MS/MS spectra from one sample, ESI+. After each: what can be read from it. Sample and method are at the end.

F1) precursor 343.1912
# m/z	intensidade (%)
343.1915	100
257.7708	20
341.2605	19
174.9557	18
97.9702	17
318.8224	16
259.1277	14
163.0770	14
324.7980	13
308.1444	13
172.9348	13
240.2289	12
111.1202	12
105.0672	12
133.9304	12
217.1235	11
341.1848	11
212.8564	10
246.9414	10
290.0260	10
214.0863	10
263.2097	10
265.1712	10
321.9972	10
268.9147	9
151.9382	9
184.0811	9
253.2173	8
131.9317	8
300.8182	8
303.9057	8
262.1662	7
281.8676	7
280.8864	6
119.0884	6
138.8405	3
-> Best ion formula, uncertain: C21H27O4+. Some main peaks are unassigned, so the spectrum may be mixed. RT 7.1 min.

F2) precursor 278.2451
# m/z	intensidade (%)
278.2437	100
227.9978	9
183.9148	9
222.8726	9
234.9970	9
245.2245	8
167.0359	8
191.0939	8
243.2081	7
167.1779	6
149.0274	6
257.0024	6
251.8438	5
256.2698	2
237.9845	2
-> Best ion formula, uncertain: C16H33NNaO+. This ion alone may not settle the call. RT 7.1 min.

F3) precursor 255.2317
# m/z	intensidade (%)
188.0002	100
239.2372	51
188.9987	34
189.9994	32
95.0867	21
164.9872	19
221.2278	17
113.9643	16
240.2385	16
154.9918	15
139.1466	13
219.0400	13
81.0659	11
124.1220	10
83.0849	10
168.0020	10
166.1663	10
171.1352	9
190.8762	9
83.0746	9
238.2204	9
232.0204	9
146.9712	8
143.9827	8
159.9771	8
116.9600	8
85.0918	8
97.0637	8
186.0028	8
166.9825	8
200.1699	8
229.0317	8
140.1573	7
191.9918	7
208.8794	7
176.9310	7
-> Best ion formula, uncertain: C16H31O2+. Some main peaks are unassigned, so the spectrum may be mixed. RT 7.1 min.

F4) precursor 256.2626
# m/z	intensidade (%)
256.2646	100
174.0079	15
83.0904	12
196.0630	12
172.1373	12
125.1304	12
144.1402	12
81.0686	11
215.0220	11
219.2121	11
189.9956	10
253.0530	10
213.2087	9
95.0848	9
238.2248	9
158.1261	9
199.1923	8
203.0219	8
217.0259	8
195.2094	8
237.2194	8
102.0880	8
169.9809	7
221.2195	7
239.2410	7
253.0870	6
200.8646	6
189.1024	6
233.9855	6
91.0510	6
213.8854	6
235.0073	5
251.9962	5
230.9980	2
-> Best ion formula, uncertain: C16H34NO+. This scan alone may not settle the call. RT 7.1 min.

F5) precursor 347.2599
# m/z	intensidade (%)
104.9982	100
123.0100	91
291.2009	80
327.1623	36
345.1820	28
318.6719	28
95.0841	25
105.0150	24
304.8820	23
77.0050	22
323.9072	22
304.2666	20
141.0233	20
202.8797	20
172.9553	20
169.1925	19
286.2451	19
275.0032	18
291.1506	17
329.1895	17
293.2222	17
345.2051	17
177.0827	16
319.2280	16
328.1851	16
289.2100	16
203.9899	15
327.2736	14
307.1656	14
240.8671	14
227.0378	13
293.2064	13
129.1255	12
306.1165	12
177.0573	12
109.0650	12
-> Best ion formula, uncertain: C19H39O3S+. This scan alone may not settle the call. Some main peaks are unassigned, so the spectrum may be mixed. RT 7.0 min.

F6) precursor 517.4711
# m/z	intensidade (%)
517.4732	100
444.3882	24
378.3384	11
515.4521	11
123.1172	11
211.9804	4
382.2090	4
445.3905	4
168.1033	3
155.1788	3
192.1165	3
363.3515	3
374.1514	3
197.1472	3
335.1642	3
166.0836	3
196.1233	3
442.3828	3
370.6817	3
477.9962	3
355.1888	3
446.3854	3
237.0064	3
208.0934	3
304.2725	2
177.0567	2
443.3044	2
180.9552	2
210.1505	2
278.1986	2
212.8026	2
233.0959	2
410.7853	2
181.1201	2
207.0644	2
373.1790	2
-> No confident match or formula. RT 7.3 min.

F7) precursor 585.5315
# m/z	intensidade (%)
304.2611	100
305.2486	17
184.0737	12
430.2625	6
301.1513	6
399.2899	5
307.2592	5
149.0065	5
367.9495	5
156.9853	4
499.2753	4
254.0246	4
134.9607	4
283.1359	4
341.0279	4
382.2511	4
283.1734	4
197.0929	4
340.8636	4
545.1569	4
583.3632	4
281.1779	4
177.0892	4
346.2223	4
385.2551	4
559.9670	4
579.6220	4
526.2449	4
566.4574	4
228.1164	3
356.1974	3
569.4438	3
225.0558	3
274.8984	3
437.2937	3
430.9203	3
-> Best ion formula, uncertain: C36H70N2NaO2+. This ion alone may not settle the call. Estimated probability 0.81. RT 7.2 min.
Peaks:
- 307.2592 C18H36NaO2+
- 305.2486 C20H33O2+

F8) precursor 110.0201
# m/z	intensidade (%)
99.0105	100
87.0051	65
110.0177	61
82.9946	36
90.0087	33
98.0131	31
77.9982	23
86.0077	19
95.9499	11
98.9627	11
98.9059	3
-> Reads as magnesium adduct ion (MgC2H7O2Na+). This scan alone may not settle the call. Estimated probability 0.80. RT 7.2 min.

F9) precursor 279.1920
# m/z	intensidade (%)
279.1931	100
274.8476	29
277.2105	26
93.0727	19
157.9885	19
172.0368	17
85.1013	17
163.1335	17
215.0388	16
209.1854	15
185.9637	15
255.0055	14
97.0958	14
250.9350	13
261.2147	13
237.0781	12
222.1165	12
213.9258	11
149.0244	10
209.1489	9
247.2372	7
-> Unknown. RT 7.3 min.

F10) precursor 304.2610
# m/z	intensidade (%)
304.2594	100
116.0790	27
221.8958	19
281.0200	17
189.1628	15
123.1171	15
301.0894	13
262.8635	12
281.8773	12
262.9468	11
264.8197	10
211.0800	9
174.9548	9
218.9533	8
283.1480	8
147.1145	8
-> Ion formula C18H35NNaO+; adduct and structure open. This ion alone may not settle the call. RT 7.2 min.

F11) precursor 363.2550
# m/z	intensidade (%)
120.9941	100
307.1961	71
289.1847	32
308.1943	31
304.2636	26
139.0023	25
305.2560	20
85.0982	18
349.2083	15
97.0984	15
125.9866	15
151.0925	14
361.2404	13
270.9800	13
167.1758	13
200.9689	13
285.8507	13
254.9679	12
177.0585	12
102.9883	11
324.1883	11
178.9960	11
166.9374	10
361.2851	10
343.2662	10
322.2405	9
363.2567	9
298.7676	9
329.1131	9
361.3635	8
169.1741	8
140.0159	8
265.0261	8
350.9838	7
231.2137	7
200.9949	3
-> Best ion formula, uncertain: C19H39O4S+. This scan alone may not settle the call. RT 7.3 min.

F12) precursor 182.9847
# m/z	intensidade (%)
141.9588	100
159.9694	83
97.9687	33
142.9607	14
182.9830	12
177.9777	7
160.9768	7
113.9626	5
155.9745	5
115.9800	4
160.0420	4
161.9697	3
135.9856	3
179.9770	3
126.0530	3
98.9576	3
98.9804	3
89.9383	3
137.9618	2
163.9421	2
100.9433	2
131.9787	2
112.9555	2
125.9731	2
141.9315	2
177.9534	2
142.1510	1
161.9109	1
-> Reads as inorganic or metal-containing ion. Estimated probability 0.80. RT 7.1 min.

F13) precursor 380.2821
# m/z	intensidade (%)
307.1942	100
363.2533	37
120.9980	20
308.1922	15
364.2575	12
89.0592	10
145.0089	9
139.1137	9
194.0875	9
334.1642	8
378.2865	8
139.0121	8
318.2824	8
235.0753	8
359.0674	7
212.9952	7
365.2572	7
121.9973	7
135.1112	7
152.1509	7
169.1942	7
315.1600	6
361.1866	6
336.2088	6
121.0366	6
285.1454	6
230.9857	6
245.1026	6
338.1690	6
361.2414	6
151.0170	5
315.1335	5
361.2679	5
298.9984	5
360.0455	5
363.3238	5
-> Precursor loses NH3 to 363.2533. RT 7.3 min.

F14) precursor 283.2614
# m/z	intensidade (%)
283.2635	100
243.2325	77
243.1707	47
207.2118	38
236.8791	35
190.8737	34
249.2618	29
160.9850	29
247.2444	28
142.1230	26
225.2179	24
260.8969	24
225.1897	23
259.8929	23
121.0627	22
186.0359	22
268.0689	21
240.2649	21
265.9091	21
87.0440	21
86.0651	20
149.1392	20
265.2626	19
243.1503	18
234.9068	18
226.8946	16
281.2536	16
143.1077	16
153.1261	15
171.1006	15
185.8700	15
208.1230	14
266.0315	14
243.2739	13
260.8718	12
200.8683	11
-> Best ion formula, uncertain: C18H35O2+. This scan alone may not settle the call. Some main peaks are unassigned, so the spectrum may be mixed. RT 7.1 min.

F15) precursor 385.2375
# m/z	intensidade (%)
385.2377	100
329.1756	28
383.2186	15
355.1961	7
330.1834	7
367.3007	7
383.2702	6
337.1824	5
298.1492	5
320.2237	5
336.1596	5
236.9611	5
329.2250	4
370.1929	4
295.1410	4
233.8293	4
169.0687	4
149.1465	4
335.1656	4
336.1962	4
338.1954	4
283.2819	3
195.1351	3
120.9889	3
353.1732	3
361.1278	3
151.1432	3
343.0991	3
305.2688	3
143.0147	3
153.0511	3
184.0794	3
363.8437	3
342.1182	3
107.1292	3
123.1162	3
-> Best ion formula, uncertain: C24H33O4+. RT 7.3 min.

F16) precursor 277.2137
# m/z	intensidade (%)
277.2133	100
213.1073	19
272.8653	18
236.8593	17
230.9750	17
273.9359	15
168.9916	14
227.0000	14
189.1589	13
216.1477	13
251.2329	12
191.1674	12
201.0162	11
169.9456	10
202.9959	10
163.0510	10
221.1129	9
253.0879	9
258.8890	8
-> Ion formula C16H30NaO2+; adduct and structure open. This ion alone may not settle the call. Some main peaks are unassigned, so the spectrum may be mixed. RT 7.0 min.

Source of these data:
Organism or sample type: Homo sapiens
Mass spectrometer: maXis
Study design: Saliva from children with severe dental caries and caries-free children was profiled by untargeted LC-MS/MS to check whether small-molecule profiles differ with oral health status. The results were compared with biosynthetic gene clusters predicted from oral metagenomes.
Material: saliva
Dentition stage: Primary
Method: C18 reverse phase, ESI positive, maXis
Clinical group: severe dental caries
Extract: methanol-water (4:1)
Project: Children Saliva
